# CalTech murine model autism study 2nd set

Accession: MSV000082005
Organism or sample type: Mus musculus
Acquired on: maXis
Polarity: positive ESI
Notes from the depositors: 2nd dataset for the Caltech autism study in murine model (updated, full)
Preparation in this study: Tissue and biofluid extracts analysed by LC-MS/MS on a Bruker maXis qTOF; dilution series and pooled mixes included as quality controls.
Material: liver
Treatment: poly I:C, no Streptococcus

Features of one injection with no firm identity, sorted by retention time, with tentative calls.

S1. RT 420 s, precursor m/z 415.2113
strong (>30%): 119.086 [C9H11+]
medium (5-30%): 83.050 [C5H7O+] 135.079 136.092 145.105 149.059 [C9H9O2+] 179.117 267.129 285.131 293.978 295.119 [C15H19O6+ (C9H12 lost)] 306.019 341.200 349.078 351.114 396.308 413.286 415.210 [precursor]
Assignment: Likely formula C24H30O6 ([M+H]+, ion C24H31O6+). A better scan would help confirm this. Estimated probability 0.78.

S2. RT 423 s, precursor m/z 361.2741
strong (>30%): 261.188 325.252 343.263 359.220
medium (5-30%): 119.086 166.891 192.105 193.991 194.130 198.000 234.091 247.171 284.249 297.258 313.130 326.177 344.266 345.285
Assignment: Ion formula C23H37O3+; adduct and structure open.

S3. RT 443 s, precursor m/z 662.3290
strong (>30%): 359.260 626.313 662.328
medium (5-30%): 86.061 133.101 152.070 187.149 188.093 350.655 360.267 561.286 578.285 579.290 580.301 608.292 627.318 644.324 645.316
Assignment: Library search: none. No formula scored well. Fragments with one fitting formula: 86.061 C4H8NO+.

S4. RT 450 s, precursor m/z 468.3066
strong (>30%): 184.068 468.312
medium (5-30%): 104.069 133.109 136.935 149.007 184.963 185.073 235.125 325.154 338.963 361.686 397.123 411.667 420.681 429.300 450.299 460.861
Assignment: Best ion formula, uncertain: C22H47NO7P+. A better scan would help confirm this.

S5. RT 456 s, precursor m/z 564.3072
strong (>30%): 505.231 [C25H39NaO7P+ (C3H9N lost)] 564.309 [precursor]
medium (5-30%): 104.107 [C5H14NO+] 146.983 [C2H5NaO4P+] 184.072 506.232 561.309 561.804
weak (<5%): 105.105 124.081 144.137 181.031 207.077 338.877 373.153 [C19H27NaO4P+ (C9H21NO3 lost)] 540.985 562.291 562.351
Assignment: Probably LPC 20:5, C28H48NO7P, as [M+Na]+. Estimated probability 0.82.

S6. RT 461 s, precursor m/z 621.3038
strong (>30%): 361.274 [C23H37O3+]
medium (5-30%): 362.277
weak (<5%): 81.069 91.052 93.069 95.086 105.072 121.100 129.056 133.103 199.150 203.183 269.227 287.236 335.071 363.279 441.234 540.012
Assignment: Probably LPI 20:4, C29H49O12P, as [M+H]+. Estimated probability 0.84.

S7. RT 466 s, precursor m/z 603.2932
strong (>30%): 155.011 [C3H8O5P+] 203.181 [C15H23+] 269.227 [C20H29+] 287.239 [C20H31O+] 317.065 361.274 [C23H37O3+] 603.290 [precursor]
medium (5-30%): 121.102 [C9H13+] 133.104 149.098 157.102 [C12H13+] 189.160 259.243 [C19H31+] 270.231 288.242 362.286 441.241 [C23H38O6P+ (C6H10O5 lost)] 585.275
Assignment: Best ion formula, uncertain: C29H48O11P+. Estimated probability 0.69.

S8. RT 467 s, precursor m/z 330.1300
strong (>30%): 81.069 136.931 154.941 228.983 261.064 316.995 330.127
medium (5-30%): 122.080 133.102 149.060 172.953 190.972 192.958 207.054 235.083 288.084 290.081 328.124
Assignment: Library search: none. No formula scored well. Mass differences fit C3H6 to 288.084. Fragments with one fitting formula: 133.102 C10H13+, 122.080 C4H12NO3+.

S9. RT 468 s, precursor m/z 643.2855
strong (>30%): 643.285 [precursor]
medium (5-30%): 265.009 283.018 361.273 463.224 [C23H37NaO6P+ (C6H12O6 lost)] 481.236 640.275 640.779
weak (<5%): 203.054 337.273 343.192 [C21H27O4+] 479.194 482.249 497.194 [C22H35NaO9P+ (C7H14O3 lost)] 556.303 625.282 640.343 641.273
Assignment: A weak lead: LPI 20:4, C29H49O12P, [M+Na]+. Estimated probability 0.52.

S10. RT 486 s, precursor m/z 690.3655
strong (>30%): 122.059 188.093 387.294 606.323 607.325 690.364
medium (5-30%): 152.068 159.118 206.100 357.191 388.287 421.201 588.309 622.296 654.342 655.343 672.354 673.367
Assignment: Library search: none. Formula candidates: C40H52NO9+ (score 0.39, explains 92%). Mass differences fit H2O to 672.354, 2 H2O to 654.342. Fragments with one fitting formula: 159.118 C12H15+.

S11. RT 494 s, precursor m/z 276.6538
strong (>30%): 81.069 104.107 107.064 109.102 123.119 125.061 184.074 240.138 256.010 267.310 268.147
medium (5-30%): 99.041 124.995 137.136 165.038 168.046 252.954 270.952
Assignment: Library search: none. No formula scored well.

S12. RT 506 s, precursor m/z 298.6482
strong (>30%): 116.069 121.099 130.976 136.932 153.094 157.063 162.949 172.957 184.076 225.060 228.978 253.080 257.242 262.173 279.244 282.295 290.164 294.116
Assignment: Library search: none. No formula scored well.

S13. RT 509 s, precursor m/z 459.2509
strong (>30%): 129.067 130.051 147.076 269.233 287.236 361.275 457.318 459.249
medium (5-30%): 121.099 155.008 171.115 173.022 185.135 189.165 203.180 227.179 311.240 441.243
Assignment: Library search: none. No formula scored well. Mass differences fit H2O to 441.243, H3PO4 to 361.275.

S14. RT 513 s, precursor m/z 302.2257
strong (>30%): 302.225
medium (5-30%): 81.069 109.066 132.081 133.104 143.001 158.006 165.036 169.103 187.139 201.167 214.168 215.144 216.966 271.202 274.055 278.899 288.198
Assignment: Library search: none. No formula scored well. Fragments with one fitting formula: 132.081 C9H10N+, 109.066 C7H9O+.

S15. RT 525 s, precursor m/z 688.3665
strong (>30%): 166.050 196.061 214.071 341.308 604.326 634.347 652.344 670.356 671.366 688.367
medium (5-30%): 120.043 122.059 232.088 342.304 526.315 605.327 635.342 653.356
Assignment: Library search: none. Formula candidates: C30H59NO14P+ (score 0.48, explains 97%). Mass differences fit H2O to 670.356, 2 H2O to 652.344, C6H10O5 to 526.315.

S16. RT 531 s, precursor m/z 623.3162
strong (>30%): 623.314 [precursor]
medium (5-30%): 265.008 [C6H11NaO8P+] 283.016 341.306 [C21H41O3+] 342.316 357.060 [C11H18O11P+] 443.253 [C21H41NaO6P+ (C6H12O6 lost)] 461.263 [C21H43NaO7P+ (C6H10O5 lost)]
weak (<5%): 176.992 [C3H7NaO5P+] 203.053 [C6H12NaO6+] 290.923 343.314 413.981 444.261 477.991 540.004 620.303 620.799
Assignment: A weak lead: LPI 18:0, C27H53O12P, [M+Na]+. Estimated probability 0.64.

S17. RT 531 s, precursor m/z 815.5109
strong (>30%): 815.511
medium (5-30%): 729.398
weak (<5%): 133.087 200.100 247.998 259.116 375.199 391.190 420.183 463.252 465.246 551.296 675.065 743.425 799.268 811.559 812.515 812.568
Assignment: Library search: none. No formula scored well. Fragments with one fitting formula: 133.087 C6H13O3+.

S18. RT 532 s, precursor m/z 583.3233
strong (>30%): 155.011 [C3H8O5P+] 341.304 [C21H41O3+] 565.319 [C27H50O10P+ (H2O lost)] 583.326 [precursor]
medium (5-30%): 95.086 [C7H11+] 98.983 [H4O4P+] 109.100 184.072 228.976 [C4H6O9P+] 267.268 [C18H35O+] 317.064 [C9H18O10P+] 342.309 421.272 [C21H42O6P+ (C6H10O5 lost)] 422.274 429.324 [C24H45O6+ (C3H7O5P lost)] 430.321 491.789 524.373
Assignment: Probably LPI 18:0, C27H53O12P, as [M+H-H2O]+. Estimated probability 0.78.

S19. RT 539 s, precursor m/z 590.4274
strong (>30%): 573.401 [C31H57O9+ (NH3 lost)] 590.429 [precursor]
medium (5-30%): 89.059 133.086 165.091 [C10H13O2+] 177.113 247.208 291.235 509.276 574.413
weak (<5%): 131.073 147.080 [C10H11O+] 155.066 186.087 248.210 375.198 447.254 575.398
Assignment: [M+NH4]+ of C31H56O9; best candidate, uncertain: CCCCCCCCCc1ccc(OCCOCCOCCOCCOCCOCCOCCOCCO)cc1. A better scan would help confirm this. Estimated probability 0.61.
Ranked candidates for C31H56O9 [M+NH4]+: 61% CCCCCCCCCc1ccc(OCCOCCOCCOCCOCCOCCOCCOCCO)cc1; 3% CCCCCCCCCc1ccccc1OCCOCCOCCOCCOCCOCCOCCOCCO; 36% something else

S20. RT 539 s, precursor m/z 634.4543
strong (>30%): 634.457 [precursor]
medium (5-30%): 85.098 89.059 [C4H9O2+] 121.064 [C8H9O+] 133.083 163.110 165.090 [C10H13O2+] 247.207 [C17H27O+] 271.150 [C21H19+] 291.228 573.400 [C31H57O9+ (C2H7NO lost)] 591.970 617.426 [C33H61O10+ (NH3 lost)] 618.435
weak (<5%): 147.087 212.187 292.240 579.157
Assignment: [M+NH4]+ of C33H60O10; best candidate, uncertain: Nonoxynol-9, CCCCCCCCCc1ccc(OCCOCCOCCOCCOCCOCCOCCOCCOCCO)cc1. Class: Phenol ethers. Estimated probability 0.58.
Ranked candidates for C33H60O10 [M+NH4]+: 58% Nonoxynol-9, CCCCCCCCCc1ccc(OCCOCCOCCOCCOCCOCCOCCOCCOCCO)cc1; 3% CCCCCCCCCc1ccccc1OCCOCCOCCOCCOCCOCCOCCOCCOCCO; 39% something else

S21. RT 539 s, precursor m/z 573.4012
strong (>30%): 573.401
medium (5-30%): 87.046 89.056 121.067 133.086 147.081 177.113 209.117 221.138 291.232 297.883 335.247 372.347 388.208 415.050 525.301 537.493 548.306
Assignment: Best ion formula, uncertain: C31H57O9+.

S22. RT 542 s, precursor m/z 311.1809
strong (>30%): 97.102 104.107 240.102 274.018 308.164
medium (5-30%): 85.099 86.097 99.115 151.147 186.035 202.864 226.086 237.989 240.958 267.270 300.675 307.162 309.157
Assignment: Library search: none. No formula scored well. Fragments with one fitting formula: 104.107 C5H14NO+, 97.102 C7H13+, 86.097 C5H12N+.

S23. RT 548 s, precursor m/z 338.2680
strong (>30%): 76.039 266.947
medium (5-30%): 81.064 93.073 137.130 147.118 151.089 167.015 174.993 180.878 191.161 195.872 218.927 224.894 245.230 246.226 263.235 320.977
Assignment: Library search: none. No formula scored well. Mass differences fit C2H5NO2 to 263.235. Fragments with one fitting formula: 147.118 C11H15+, 76.039 C2H6NO2+.

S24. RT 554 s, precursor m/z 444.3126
strong (>30%): 136.076 [C8H10NO+] 182.083 [C9H12NO3+]
medium (5-30%): 91.055 [C7H7+] 119.050 [C8H7O+] 123.044 [C7H7O2+] 165.054 [C9H9O3+] 183.084 398.305 [C26H40NO2+ (CH2O2 lost)] 444.313 [precursor]
weak (<5%): 83.083 112.997 184.819 315.155 348.822 397.976 408.217 418.325 439.203
Assignment: A weak lead: FA 18:2 amide of tyrosine, C27H41NO4, [M+H]+. Estimated probability 0.56.

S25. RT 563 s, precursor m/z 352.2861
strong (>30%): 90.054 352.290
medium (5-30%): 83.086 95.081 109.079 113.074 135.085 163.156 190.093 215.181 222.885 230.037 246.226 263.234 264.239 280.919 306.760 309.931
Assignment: A weak lead: FA 18:2 amide of alanine, C21H37NO3, [M+H]+.
